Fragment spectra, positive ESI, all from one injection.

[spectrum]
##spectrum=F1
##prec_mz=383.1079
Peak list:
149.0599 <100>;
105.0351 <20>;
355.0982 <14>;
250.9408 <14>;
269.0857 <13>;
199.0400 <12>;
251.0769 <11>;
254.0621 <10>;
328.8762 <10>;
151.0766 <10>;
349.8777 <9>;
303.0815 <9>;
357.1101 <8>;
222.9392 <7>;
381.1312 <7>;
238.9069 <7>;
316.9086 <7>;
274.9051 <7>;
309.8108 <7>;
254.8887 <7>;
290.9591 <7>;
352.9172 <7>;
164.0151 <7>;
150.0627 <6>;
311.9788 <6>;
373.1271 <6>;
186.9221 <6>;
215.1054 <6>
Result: Precursor loses C5H7NO3 to 254.0621. Formula candidates: C16H19N2O9+, score 0.25. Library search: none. tR 0.8 min.

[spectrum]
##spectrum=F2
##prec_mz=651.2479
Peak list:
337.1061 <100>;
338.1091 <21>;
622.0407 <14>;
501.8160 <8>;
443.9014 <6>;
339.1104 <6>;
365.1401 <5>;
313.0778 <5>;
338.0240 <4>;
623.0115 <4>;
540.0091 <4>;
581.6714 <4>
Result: Formula candidates: C28H43O17+, score 0.11. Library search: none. tR 1.0 min.

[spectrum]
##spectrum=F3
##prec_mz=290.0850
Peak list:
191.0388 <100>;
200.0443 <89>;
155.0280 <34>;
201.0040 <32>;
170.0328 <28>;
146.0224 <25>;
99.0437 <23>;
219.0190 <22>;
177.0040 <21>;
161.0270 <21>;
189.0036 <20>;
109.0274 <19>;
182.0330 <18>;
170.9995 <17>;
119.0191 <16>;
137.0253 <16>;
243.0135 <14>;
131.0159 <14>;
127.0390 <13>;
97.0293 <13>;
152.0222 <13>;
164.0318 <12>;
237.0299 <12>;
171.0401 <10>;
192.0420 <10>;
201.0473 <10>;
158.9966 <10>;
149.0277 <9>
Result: Tentative composition C9H17NNaO8+. This ion alone may not settle the call. tR 1.2 min.

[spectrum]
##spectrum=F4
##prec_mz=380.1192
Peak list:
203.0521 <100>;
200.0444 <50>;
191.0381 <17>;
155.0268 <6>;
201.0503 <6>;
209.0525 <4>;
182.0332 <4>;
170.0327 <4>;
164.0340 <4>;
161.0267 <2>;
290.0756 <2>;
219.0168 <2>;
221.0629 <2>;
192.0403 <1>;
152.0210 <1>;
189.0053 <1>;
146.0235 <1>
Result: No confident formula. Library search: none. tR 1.2 min.

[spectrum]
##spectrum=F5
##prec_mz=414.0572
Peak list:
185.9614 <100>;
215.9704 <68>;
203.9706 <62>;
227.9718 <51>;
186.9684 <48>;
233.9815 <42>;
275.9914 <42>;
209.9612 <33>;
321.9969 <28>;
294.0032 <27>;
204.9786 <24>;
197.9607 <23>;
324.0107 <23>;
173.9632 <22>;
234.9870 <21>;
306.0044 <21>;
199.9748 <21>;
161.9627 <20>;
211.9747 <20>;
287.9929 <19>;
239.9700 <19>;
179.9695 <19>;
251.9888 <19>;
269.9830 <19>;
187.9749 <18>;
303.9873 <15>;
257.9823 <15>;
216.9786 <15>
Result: Reads as inorganic or metal-containing ion. tR 1.2 min.

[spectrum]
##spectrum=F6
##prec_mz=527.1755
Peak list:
365.1075 <100>;
366.1092 <33>;
158.9935 <32> C5H3O6+;
467.1430 <28>;
272.0662 <22>;
274.9751 <20>;
183.9724 <19>;
159.0476 <18>;
116.9859 <18>;
185.0434 <17>;
348.1313 <16>;
267.0996 <15>;
359.9767 <15>;
228.0223 <15>;
120.9596 <14>;
328.0446 <14>;
174.9894 <14> C5H3O7+;
237.0319 <13>;
273.0016 <13>;
311.9913 <13>;
334.3478 <13>;
346.1633 <13>;
118.9987 <13> C3H3O5+;
276.0454 <12>;
194.9466 <12>;
345.2079 <12>;
344.9451 <12>;
405.2451 <12>
Result: Tentative composition C22H32NaO13+. This scan alone may not settle the call. tR 1.3 min.

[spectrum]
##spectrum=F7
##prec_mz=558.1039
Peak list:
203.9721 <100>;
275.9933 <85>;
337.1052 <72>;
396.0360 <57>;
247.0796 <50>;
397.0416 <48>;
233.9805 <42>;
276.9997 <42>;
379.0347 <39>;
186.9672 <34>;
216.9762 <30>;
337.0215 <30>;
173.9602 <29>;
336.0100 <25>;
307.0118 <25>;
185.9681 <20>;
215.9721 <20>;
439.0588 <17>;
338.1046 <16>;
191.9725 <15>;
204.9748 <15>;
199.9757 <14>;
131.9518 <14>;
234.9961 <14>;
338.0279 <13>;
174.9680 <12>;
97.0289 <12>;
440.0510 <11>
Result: Formula candidates: C24H25NNaO11S+, score 0.17. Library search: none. tR 1.3 min.

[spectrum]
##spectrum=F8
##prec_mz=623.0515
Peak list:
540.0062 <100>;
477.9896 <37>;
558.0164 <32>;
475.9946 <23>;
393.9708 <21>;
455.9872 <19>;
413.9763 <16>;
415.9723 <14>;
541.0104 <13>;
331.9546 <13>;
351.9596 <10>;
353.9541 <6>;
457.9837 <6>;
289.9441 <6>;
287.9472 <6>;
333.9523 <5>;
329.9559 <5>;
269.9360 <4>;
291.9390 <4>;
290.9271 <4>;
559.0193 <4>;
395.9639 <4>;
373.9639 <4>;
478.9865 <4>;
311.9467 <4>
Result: Formula candidates: C17H25N2O19P2+, score 0.18. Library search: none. tR 2.1 min.

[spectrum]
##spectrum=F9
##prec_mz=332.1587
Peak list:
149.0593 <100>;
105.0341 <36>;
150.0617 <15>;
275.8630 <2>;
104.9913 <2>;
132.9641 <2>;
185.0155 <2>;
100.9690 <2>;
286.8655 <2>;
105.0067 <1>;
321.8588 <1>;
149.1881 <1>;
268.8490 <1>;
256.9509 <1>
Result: Formula candidates: C17H22N3O4+, score 0.08. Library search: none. tR 2.5 min.

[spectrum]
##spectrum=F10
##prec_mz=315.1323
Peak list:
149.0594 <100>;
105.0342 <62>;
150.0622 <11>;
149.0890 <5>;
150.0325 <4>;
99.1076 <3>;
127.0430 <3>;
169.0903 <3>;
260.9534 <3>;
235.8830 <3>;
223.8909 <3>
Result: Formula candidates: C17H19N2O4+, score 0.29. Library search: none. tR 2.9 min.

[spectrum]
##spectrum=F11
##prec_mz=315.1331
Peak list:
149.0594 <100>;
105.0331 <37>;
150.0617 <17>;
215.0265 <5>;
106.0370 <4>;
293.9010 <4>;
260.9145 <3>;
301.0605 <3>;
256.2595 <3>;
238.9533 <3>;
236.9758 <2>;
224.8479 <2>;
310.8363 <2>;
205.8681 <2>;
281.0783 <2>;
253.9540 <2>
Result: Formula candidates: C17H19N2O4+, score 0.51. If right, neutral C17H18N2O4, [M+H]+. If C17H19N2O4+: fragments: 149.0594 C9H9O2+, 105.0331 C7H5O+. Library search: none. tR 3.4 min.

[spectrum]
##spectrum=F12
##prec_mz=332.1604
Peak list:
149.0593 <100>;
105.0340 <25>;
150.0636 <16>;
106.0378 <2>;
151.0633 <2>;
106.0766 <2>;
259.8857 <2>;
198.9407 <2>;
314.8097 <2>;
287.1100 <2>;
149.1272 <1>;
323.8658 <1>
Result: Formula candidates: C17H22N3O4+, score 0.48. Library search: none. tR 3.5 min.

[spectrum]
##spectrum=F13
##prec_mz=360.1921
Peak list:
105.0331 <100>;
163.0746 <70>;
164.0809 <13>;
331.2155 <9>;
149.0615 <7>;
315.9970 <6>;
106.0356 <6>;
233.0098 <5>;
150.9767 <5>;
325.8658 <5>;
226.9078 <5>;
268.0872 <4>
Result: Formula candidates: C19H26N3O4+, score 0.25. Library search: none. tR 3.7 min.

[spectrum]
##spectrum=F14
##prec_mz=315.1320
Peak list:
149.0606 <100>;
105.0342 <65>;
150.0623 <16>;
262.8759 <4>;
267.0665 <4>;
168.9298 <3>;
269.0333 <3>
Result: Formula candidates: C17H19N2O4+, score 0.18. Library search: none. tR 5.0 min.

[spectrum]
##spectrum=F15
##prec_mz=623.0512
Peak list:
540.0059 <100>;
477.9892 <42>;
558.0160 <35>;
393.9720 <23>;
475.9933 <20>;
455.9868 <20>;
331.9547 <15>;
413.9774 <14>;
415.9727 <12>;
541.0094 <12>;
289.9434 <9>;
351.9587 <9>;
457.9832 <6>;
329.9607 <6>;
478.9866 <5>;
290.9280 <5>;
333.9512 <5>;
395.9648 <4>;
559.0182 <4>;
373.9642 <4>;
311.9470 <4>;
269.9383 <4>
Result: Formula candidates: C17H25N2O19P2+, score 0.09. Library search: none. tR 5.3 min.

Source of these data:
Organism listed for the study: Colostethus panamansis
Mass spectrometer: maXis
Study design: Bacterial isolates cultured from the skin of Panamanian rocket frogs were extracted and profiled by LC-MS/MS to map metabolites onto a 3D frog model. Isolates come from dorsal and ventral body regions of four frogs. Controls include an R2A medium blank and pure compounds.
Setting: ventral skin
Extract: ethyl acetate
Medium: R2A broth
Study: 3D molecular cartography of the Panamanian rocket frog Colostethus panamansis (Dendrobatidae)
Tags: Colostethus panamansis, 3D molecular cartography, skin-associated bacteria
